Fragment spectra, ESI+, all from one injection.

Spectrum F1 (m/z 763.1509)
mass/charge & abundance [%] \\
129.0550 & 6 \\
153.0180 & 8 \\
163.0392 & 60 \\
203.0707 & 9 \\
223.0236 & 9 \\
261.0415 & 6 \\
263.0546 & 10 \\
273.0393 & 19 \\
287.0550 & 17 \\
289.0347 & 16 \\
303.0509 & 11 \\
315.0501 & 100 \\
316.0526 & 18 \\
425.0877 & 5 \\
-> Tentative composition C37H31O18+. Retention 3.9 min.
Peaks: 129.0550 C6H9O3+ | 153.0180 C7H5O4+ | 163.0392 C9H7O3+ | 203.0707 C12H11O3+ | 223.0236 C10H7O6+ | 263.0546 C13H11O6+ | 273.0393 C14H9O6+ | 287.0550 C15H11O6+ | 289.0347 C14H9O7+ | 303.0509 C15H11O7+ | 315.0501 C16H11O7+ | 425.0877 C22H17O9+

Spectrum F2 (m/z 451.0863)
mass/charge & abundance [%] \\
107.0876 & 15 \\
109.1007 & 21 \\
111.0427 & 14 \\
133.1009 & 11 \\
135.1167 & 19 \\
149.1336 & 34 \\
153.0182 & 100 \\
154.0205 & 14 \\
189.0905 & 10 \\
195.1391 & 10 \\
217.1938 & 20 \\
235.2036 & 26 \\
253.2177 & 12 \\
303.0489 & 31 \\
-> Tentative composition C20H19O12+. Retention 4.0 min.
Peaks: 109.1007 C8H13+ | 133.1009 C10H13+ | 153.0182 C7H5O4+ | 189.0905 C12H13O2+ | 303.0489 C15H11O7+ (loss of C5H8O5)

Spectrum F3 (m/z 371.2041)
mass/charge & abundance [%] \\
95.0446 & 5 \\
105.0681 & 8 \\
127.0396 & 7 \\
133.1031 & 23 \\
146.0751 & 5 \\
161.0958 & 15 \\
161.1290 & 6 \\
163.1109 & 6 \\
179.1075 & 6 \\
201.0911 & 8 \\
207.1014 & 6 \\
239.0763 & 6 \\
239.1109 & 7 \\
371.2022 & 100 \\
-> Low-mass fragments fit 161.1290 C7H17N2O2+, 127.0396 C6H7O3+. Retention 4.0 min.

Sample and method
Source: Acer (maple)
Acquired on: maXis
Method: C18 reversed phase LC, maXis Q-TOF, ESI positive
Material: maple leaves
Extract: dichloromethane-methanol (2:1)
Project: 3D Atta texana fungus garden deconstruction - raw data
